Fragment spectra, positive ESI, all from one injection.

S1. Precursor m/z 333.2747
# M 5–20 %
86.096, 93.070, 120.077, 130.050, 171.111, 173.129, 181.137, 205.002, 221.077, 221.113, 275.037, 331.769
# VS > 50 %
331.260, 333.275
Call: Ranked ion formulas (unconfirmed): C17H37N2O4+ (score 0.13, explains 42%). Small ions: 93.070 C7H9+, 86.096 C5H12N+. Possible markers: 86.096 (leucine or isoleucine immonium). tR 77 s.

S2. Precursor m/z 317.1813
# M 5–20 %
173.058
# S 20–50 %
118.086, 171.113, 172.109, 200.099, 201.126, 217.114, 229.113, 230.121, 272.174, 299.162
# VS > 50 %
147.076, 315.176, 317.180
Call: Ion formula probably C13H25N4O5+. A better scan would help confirm this. tR 77 s.

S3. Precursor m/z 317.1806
# S 20–50 %
84.045 [C4H6NO+], 130.048, 143.119, 147.075 [C5H11N2O3+ (loss of C8H14N2O2)], 155.082 [C7H11N2O2+ (loss of C6H14N2O3)], 185.131, 201.122 [C9H17N2O3+ (loss of C4H8N2O2)]
# VS > 50 %
175.120, 200.103 [C8H14N3O3+ (loss of C5H11NO2)], 217.117 [C9H17N2O4+ (loss of C4H8N2O)], 229.115 [C10H17N2O4+ (loss of C3H8N2O)], 300.152 [C13H22N3O5+ (loss of NH3)], 315.170, 317.183 [precursor]
Call: C13H25N4O5+; most likely C13H24N4O5 as [M+H]+. No structure assigned. A better scan would help confirm this. Confidence 0.72. tR 78 s.

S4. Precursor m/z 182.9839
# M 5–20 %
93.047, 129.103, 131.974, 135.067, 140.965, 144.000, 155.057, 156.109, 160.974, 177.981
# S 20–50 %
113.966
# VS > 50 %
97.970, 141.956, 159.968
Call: Likely inorganic or metal-containing ion. Confidence 0.80. tR 78 s.

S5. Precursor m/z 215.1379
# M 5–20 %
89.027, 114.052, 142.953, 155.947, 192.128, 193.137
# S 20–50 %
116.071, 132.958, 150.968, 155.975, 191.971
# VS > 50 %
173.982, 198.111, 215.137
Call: Ion formula probably C10H19N2O3+. Much of the strong signal is not assigned to this ion. tR 78 s.

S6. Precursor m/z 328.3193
# M 5–20 %
81.068 [C6H9+], 93.070 [C7H9+], 239.105
# S 20–50 %
111.116 [C8H15+], 121.101 [C9H13+], 245.233, 247.240 [C18H31+ (loss of C2H11NO2)], 257.244 [C16H33O2+ (loss of C4H9N)], 263.234, 285.273, 286.283, 312.293
# VS > 50 %
265.247, 311.291 [C20H39O2+ (loss of NH3)]
Call: Ion formula probably C20H42NO2+. Confidence 0.86. tR 79 s.

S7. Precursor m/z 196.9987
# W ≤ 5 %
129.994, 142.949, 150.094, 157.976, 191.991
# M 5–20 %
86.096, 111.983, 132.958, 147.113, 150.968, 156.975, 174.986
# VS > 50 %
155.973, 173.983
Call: Likely inorganic or metal-containing ion. Confidence 0.80. tR 79 s.

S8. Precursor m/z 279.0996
# M 5–20 %
84.044 [C4H6NO+ (loss of C6H13NO4S)], 84.083, 86.098, 129.064 [C5H9N2O2+ (loss of C5H10O3S)], 130.083, 149.026 [C5H9O3S+ (loss of C5H10N2O2)], 177.010 [C8H5N2OS+ (loss of C2H14O4)], 198.925
# S 20–50 %
104.051 [C4H10NS+ (loss of C6H9NO5)], 129.101 [C6H13N2O+ (loss of C4H6O4S)], 133.031 [C5H9O2S+ (loss of C5H10N2O3)]
# VS > 50 %
120.080 [C8H10N+ (loss of C2H9NO5S)], 150.057 [C5H12NO2S+ (loss of C5H7NO3)], 279.100 [precursor]
Call: [M+H]+ of C10H18N2O5S, probably gamma-Glutamylmethionine, CSCCC(NC(=O)CCC(N)C(=O)O)C(=O)O. A better scan would help confirm this. Confidence 0.73. tR 79 s.
Chance of each structure for C10H18N2O5S [M+H]+: gamma-Glutamylmethionine, CSCCC(NC(=O)CCC(N)C(=O)O)C(=O)O 0.73; not listed 0.27

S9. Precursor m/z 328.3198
# M 5–20 %
81.071 [C6H9+], 111.116 [C8H15+], 152.057, 286.277, 321.182
# S 20–50 %
95.085 [C7H11+], 245.222, 247.241 [C18H31+ (loss of C2H11NO2)], 263.234, 265.248, 285.276 [C18H37O2+ (loss of C2H5N)], 309.276, 312.294
# VS > 50 %
311.292 [C20H39O2+ (loss of NH3)]
Call: Ion formula probably C20H42NO2+. Confidence 0.86. tR 80 s.
Chance of each structure for C20H41NO2 [M+H]+: NAE 18:0, CCCCCCCCCCCCCCCCCC(=O)NCCO 0.10; not listed 0.90

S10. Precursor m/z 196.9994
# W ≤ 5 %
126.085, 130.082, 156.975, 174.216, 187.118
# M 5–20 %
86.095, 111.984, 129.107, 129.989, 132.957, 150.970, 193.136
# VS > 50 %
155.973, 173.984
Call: Likely inorganic or metal-containing ion. Confidence 0.80. tR 80 s.

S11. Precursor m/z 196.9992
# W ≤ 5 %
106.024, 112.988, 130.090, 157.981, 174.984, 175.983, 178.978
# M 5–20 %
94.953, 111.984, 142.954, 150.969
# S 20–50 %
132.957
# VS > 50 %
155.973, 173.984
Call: Likely inorganic or metal-containing ion. Confidence 0.80. tR 81 s.

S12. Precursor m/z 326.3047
# M 5–20 %
97.100 [C7H13+], 151.143, 163.145, 265.252 [C18H33O+ (loss of C2H7NO)]
# S 20–50 %
95.086 [C7H11+], 123.115 [C9H15+], 165.163 [C12H21+ (loss of C8H19NO2)], 245.227 [C18H29+ (loss of C2H11NO2)], 247.241 [C18H31+ (loss of C2H9NO2)], 257.250, 263.234 [C18H31O+ (loss of C2H9NO)], 285.276 [C18H37O2+ (loss of C2H3N)], 309.280 [C20H37O2+ (loss of NH3)]
# VS > 50 %
311.293
Call: The ion is C20H40NO2+. Confidence 0.95. tR 82 s.

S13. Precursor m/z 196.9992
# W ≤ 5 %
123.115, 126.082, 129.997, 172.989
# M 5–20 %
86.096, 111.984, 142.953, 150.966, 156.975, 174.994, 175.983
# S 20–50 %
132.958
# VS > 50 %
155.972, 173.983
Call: Likely inorganic or metal-containing ion. Confidence 0.80. tR 82 s.

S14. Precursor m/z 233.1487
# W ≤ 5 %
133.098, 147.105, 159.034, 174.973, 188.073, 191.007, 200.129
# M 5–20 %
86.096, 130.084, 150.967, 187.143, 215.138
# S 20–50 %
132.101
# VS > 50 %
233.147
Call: C10H21N2O4+; most likely C10H20N2O4 as [M+H]+. No structure assigned. tR 82 s.

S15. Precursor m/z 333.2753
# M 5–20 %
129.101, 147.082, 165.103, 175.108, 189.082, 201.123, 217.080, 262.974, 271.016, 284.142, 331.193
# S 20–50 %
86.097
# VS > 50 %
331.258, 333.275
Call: Small ions: 86.097 C5H12N+. Possible markers: 86.097 (leucine or isoleucine immonium). tR 83 s.

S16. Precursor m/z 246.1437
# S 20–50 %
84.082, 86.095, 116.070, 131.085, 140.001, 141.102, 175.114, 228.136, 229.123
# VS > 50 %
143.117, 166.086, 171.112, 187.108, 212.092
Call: Ranked ion formulas (unconfirmed): C10H20N3O4+ (score 0.58, explains 49%). If right, neutral C10H19N3O4, [M+H]+. Assuming C10H20N3O4+: fragments: 187.108 C8H15N2O3+, 171.112 C8H15N2O2+, 166.086 C9H12NO2+, 143.117 C7H15N2O+, 141.102 C7H13N2O+, 116.070 C5H10NO2+, 86.095 C5H12N+. Precursor loses C2H5NO2 to 171.112. tR 83 s.

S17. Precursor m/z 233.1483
# W ≤ 5 %
101.069 [C4H9N2O+ (loss of C6H12O3)], 104.053, 132.962, 138.067, 142.119, 162.974, 180.978, 183.190, 190.965
# M 5–20 %
86.097 [C5H12N+ (loss of C5H9NO4)], 132.100 [C6H14NO2+ (loss of C4H7NO2)], 215.136 [C10H19N2O3+ (loss of H2O)]
# S 20–50 %
187.144 [C9H19N2O2+ (loss of CH2O2)]
# VS > 50 %
233.148 [precursor]
Call: C10H21N2O4+; most likely C10H20N2O4 as [M+H]+. No structure assigned. Confidence 0.75. tR 83 s.
Chance of each structure for C10H20N2O4 [M+H]+: 2-[(3-amino-2-hydroxybutanoyl)amino]-4-methylpentanoic acid, CC(C)CC(NC(=O)C(O)C(C)N)C(=O)O 0.14; Threonylleucine, CC(C)CC(NC(=O)C(N)C(C)O)C(=O)O 0.03; not listed 0.83

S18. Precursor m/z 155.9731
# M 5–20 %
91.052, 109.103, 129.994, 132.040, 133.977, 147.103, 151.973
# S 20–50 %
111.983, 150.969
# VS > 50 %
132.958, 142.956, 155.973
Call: Likely inorganic or metal-containing ion. Confidence 0.80. tR 83 s.

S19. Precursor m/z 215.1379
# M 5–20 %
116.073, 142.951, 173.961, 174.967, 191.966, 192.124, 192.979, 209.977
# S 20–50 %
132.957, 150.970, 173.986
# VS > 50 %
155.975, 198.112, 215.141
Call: Precursor loses NH3 to 198.112. tR 84 s.

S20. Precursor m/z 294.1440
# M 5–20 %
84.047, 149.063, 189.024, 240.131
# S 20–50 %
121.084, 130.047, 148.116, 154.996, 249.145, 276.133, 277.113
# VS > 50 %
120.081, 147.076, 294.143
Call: Tentatively Phe-Gln, NC(=O)CCC(NC(=O)C(N)Cc1ccccc1)C(=O)O or a related isomer (C14H19N3O4, [M+H]+). tR 84 s.

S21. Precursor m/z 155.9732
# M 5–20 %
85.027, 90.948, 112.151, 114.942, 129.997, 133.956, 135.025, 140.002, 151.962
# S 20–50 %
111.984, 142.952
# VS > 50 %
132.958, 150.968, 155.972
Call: Likely inorganic or metal-containing ion. Confidence 0.80. tR 84 s.

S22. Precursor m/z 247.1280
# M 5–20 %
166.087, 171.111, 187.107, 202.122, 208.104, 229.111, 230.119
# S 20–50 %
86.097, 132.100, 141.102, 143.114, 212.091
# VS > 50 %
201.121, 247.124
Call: Precursor loses H2O + NH3 to 212.091, CH2O2 to 201.121, C2H4O2 to 187.107. Small ions: 86.097 C5H12N+. Possible markers: 86.097 (leucine or isoleucine immonium). tR 85 s.

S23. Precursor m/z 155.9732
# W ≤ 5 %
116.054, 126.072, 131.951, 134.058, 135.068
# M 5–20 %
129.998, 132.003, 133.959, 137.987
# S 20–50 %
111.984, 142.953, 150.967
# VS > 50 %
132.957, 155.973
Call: Likely inorganic or metal-containing ion. Confidence 0.80. tR 85 s.

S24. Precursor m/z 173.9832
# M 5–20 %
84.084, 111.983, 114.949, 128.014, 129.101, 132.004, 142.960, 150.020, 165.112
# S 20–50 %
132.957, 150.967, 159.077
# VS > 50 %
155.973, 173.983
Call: Likely inorganic or metal-containing ion. A better scan would help confirm this. Confidence 0.78. tR 86 s.

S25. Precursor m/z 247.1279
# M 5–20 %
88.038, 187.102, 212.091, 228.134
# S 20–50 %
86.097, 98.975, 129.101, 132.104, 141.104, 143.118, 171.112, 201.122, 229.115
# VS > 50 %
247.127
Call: C10H19N2O5+; most likely C10H18N2O5 as [M+H]+. No structure assigned. tR 86 s.

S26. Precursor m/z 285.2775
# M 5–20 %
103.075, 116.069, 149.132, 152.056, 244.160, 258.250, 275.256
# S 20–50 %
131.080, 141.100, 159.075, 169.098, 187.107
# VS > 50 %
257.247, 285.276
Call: Tentatively ethyl hexadecanoate, CCCCCCCCCCCCCCCC(=O)OCC or a related isomer (C18H36O2, [M+H]+). tR 87 s.

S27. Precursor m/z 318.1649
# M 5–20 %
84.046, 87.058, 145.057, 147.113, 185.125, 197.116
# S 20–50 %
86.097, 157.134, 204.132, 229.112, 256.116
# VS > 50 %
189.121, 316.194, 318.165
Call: The ion is C13H24N3O6+. A better scan would help confirm this. tR 87 s.

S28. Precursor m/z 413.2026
# M 5–20 %
87.054 [C3H7N2O+], 136.076 [C8H10NO+], 188.110, 227.101 [C10H15N2O4+ (loss of C8H14N2O3)], 296.100 [C16H14N3O3+ (loss of C2H15NO4)], 298.124 [C14H20NO6+ (loss of C4H9N3O)], 311.177, 316.139 [C14H22NO7+ (loss of C4H7N3)], 339.214, 395.196, 411.217
# S 20–50 %
199.108 [C9H15N2O3+]
# VS > 50 %
187.106 [C8H15N2O3+], 413.202 [precursor]
Call: C18H29N4O7+; most likely C18H28N4O7 as [M+H]+. No structure assigned. A better scan would help confirm this. Confidence 0.92. tR 87 s.
Chance of each structure for C18H28N4O7 [M+H]+: CC(NC(=O)C1CCCN1C(=O)C(CCC(=O)O)NC(=O)C1CCCN1)C(=O)O (in silico) 0.18; not listed 0.82

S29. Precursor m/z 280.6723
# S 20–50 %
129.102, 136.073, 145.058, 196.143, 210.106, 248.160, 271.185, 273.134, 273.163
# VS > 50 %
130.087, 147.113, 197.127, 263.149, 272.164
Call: Unknown. tR 88 s.

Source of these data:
Species: Mus musculus
Instrument: maXis
Preparation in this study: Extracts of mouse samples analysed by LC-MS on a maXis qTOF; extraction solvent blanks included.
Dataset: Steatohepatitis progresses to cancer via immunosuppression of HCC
